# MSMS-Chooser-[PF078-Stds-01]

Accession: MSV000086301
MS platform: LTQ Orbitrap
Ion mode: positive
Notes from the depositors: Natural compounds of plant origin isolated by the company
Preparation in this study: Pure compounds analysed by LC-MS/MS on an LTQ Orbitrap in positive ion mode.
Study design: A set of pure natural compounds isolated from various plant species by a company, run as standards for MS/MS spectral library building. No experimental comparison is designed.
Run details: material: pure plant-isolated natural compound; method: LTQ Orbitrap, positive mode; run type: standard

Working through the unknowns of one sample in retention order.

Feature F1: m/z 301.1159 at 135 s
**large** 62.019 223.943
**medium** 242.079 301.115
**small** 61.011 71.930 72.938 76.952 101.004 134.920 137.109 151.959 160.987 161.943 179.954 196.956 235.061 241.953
Likely iron adduct ion: FeC11H25N4S+. Estimated probability 0.58.

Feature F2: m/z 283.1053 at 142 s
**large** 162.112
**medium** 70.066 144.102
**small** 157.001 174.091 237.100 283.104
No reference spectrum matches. Ranked ion formulas (unconfirmed): C14H16N2NaO3+ (100% of fragment height). Low-mass fragments fit 70.066 C4H8N+.

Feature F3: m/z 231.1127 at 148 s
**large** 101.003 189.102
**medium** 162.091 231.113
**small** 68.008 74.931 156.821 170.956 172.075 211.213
Tentative composition C13H15N2O2+. This spectrum alone may not be enough to confirm it.

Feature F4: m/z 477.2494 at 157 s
**large** 186.091 [C12H12NO+] 245.128 [C14H17N2O2+]
**medium** 160.075 [C10H10NO+] 203.118 [C12H15N2O+]
**small** 122.148 141.166 149.048 297.953 313.809
Tentative composition C27H33N4O4+. Estimated probability 0.71.

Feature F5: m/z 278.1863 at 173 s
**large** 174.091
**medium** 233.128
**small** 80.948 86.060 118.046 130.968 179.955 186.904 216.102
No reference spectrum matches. Ranked ion formulas (unconfirmed): C15H24N3O2+ (56% of fragment height). Precursor loses C2H7N to 233.128.

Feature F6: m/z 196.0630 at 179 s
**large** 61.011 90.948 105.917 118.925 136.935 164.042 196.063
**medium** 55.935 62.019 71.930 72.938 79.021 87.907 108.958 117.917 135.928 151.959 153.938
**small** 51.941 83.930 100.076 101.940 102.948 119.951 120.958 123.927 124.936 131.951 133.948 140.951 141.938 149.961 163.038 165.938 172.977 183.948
Tentative composition C6H14NO4S+. This spectrum alone may not be enough to confirm it. Much of the strong signal is not assigned to this ion.

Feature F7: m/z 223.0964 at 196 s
**large** 149.023 [C8H5O3+ (C4H10O lost)]
**medium** 62.019 177.055 [C10H9O3+ (C2H6O lost)]
**small** 55.935 61.011 71.930 79.021 84.960 86.119 90.948 118.925 134.956 151.958 153.937 154.947 155.975 156.962 156.983 161.002 162.973 163.945 171.077 180.985 196.957 200.971
Likely Diethyl phthalate, CCOC(=O)c1ccccc1C(=O)OCC (C12H14O4, [M+H]+). Estimated probability 0.88.
Candidates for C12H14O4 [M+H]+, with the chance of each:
  Diethyl phthalate, CCOC(=O)c1ccccc1C(=O)OCC: 0.88
  3,3-diethoxy-2-benzofuran-1-one, CCOC1(OCC)OC(=O)c2ccccc21: 0.05
  not listed: 0.07

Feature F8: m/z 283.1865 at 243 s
**large** 162.112 [C7H16NO3+] 283.186 [C11H27N2O6+ precursor]
**medium** 70.066 [C4H8N+]
**small** 58.082 79.945 83.952 85.116 96.081 [C6H10N+] 129.160 144.102 [C7H14NO2+]
Likely Bis-tris propane, OCC(CO)(CO)NCCCNC(CO)(CO)CO (C11H26N2O6, [M+H]+). Estimated probability 0.71.
Candidates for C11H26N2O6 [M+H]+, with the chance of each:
  Bis-tris propane, OCC(CO)(CO)NCCCNC(CO)(CO)CO: 0.71
  not listed: 0.29
